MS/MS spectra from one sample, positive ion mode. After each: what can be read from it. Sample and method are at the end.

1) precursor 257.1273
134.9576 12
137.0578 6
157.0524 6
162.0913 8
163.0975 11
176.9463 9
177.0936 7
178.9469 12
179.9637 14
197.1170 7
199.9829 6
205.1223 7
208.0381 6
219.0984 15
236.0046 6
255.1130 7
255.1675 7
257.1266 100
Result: Best ion formula, uncertain: C15H17N2O2+. This scan alone may not settle the call. It comes off at 2.8 min.

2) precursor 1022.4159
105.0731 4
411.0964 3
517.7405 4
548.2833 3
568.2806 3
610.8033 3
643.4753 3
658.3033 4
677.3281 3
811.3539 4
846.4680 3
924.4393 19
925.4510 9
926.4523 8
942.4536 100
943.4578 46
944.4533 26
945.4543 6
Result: Best ion formula, uncertain: C47H65N7NaO15S+. This ion alone may not settle the call. (p = 0.70). It comes off at 3.2 min.

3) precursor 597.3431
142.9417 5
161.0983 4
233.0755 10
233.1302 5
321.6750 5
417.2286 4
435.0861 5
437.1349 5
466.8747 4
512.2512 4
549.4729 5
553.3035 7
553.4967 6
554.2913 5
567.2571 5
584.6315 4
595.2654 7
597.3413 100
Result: Best ion formula, uncertain: C30H54KO9+. This ion alone may not settle the call. It comes off at 5.5 min.

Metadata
Source: Cyanobacteria
MS platform: maXis
Preparation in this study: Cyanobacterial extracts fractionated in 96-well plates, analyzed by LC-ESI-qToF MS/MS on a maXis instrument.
Method: LC-ESI-qToF MS/MS, maXis
Study: Cyanobacteria
